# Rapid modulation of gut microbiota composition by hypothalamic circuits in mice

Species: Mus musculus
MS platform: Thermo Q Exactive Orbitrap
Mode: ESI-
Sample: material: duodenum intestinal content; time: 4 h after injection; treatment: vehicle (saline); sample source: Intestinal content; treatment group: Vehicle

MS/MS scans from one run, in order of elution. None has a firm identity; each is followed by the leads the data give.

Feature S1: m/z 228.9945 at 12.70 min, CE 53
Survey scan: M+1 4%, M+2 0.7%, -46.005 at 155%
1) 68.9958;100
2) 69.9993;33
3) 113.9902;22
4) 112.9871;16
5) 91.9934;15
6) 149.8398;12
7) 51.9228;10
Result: Tentative composition C4H3F6O4-. A better scan would help confirm this. Confidence 0.83.
Peak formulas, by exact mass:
  m/z 68.9958 CF3- (C3H3F3O4 lost)

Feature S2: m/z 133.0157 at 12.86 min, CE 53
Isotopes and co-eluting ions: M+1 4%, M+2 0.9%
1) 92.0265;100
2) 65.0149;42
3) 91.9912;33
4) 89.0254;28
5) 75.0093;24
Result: Tentative composition C5HN4O-. Some main peaks are unassigned, so the spectrum may be mixed.

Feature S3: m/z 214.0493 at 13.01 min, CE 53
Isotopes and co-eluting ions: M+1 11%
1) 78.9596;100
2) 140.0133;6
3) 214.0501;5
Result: [M-H]- of C5H14NO6P; best candidate, uncertain: glycerol-3-phosphoethanolamine, NCCOP(=O)(O)OCC(O)CO. A better scan would help confirm this. Confidence 0.62.
Ranked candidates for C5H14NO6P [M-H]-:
  glycerol-3-phosphoethanolamine, NCCOP(=O)(O)OCC(O)CO (0.62)
  none of these (0.38)
Peak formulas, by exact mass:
  m/z 78.9596 O3P- (C5H13NO3 lost)
  m/z 214.0501 C5H13NO6P- (precursor)

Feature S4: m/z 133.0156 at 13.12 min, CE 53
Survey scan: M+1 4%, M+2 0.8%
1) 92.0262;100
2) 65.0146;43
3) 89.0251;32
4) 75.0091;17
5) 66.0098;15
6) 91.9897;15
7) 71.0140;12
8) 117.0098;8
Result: Tentative composition C5HN4O-. Some main peaks are unassigned, so the spectrum may be mixed.

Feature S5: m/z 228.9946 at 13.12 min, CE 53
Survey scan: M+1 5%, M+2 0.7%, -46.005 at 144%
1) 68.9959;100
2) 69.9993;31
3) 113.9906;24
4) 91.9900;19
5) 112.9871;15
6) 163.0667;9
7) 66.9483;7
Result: Tentative composition C4H3F6O4-. A better scan would help confirm this. Confidence 0.83.
Peak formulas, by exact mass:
  m/z 68.9959 CF3- (C3H3F3O4 lost)

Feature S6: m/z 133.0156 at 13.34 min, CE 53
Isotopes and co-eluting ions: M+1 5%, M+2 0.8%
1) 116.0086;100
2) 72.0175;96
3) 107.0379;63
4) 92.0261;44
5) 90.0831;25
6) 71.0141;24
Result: Tentative composition C5HN4O-. A better scan would help confirm this. Some main peaks are unassigned, so the spectrum may be mixed.

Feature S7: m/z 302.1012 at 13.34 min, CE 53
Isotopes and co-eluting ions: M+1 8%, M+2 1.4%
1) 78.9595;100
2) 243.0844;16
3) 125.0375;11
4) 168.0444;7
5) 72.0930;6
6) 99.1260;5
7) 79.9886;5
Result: Likely formula C7H18NO6P ([M+CH3COO]-, ion C9H21NO8P-). This ion alone may not settle the call. Confidence 0.84.
Peak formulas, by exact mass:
  m/z 78.9595 O3P-
  m/z 125.0375 C3H10O3P- (C6H11NO5 lost)

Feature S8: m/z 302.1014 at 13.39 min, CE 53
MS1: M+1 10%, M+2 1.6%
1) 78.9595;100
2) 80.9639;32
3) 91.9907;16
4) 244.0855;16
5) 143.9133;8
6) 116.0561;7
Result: Likely formula C7H18NO6P ([M+CH3COO]-, ion C9H21NO8P-). This ion alone may not settle the call. Confidence 0.83.
Peak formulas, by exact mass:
  m/z 78.9595 O3P-

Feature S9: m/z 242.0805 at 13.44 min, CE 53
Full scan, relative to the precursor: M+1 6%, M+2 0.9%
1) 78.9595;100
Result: Likely formula C7H18NO6P ([M-H]-, ion C7H17NO6P-). A better scan would help confirm this. Confidence 0.92.
Ranked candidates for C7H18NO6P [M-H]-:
  CN(C)CCOP(=O)(O)OCC(O)CO (0.30)
  none of these (0.70)
Peak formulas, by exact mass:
  m/z 78.9595 O3P- (C7H17NO3 lost)

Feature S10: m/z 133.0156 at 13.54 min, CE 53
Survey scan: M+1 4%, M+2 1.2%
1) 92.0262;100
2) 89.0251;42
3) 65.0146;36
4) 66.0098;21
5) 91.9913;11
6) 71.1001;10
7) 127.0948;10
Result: Tentative composition C5HN4O-. Some main peaks are unassigned, so the spectrum may be mixed.

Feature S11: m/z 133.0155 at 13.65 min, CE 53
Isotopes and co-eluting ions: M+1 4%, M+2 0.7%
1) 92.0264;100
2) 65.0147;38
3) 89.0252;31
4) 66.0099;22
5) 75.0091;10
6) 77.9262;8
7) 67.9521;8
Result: Tentative composition C5HN4O-. Some main peaks are unassigned, so the spectrum may be mixed.

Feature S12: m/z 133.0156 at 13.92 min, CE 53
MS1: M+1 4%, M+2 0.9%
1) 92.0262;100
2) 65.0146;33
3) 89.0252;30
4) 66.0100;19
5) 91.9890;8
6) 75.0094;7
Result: Tentative composition C5HN4O-. Some main peaks are unassigned, so the spectrum may be mixed.

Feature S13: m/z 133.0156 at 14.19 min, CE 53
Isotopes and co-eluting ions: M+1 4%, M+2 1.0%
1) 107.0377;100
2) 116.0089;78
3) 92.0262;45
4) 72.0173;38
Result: Tentative composition C5HN4O-. A better scan would help confirm this. Some main peaks are unassigned, so the spectrum may be mixed.

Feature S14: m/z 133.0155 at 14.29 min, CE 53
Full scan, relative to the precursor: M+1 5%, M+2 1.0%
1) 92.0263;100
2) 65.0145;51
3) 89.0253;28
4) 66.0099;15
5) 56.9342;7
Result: Tentative composition C5HN4O-. Some main peaks are unassigned, so the spectrum may be mixed.

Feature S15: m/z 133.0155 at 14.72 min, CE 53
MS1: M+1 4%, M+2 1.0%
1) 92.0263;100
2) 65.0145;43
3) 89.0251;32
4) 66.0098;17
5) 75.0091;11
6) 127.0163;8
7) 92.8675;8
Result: Tentative composition C5HN4O-. Some main peaks are unassigned, so the spectrum may be mixed.

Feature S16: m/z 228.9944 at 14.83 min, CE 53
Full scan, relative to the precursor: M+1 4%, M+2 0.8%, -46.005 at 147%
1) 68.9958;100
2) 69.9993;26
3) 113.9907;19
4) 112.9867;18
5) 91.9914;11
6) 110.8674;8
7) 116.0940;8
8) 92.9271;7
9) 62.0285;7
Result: Ion formula C4H3F6O4-; adduct and structure open. A better scan would help confirm this. Confidence 0.97.
Peak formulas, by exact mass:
  m/z 68.9958 CF3- (C3H3F3O4 lost)
  m/z 112.9867 C2F3O2- (C2H3F3O2 lost)

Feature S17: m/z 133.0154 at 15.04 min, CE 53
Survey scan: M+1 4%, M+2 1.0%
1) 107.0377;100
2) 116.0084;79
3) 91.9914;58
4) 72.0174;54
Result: Tentative composition C5HN4O-. A better scan would help confirm this. Some main peaks are unassigned, so the spectrum may be mixed.

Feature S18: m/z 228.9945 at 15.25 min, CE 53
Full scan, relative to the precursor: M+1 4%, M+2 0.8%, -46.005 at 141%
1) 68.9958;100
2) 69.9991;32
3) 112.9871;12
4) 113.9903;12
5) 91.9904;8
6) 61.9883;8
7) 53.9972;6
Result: Ion formula C4H3F6O4-; adduct and structure open. Likely class: Organooxygen compounds. A better scan would help confirm this. Confidence 0.97.
Peak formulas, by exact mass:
  m/z 68.9958 CF3- (C3H3F3O4 lost)

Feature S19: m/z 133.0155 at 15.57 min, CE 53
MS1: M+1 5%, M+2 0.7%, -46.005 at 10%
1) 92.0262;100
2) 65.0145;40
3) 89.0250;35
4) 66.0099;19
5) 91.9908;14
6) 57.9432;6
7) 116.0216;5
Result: Tentative composition C5HN4O-. Some main peaks are unassigned, so the spectrum may be mixed.
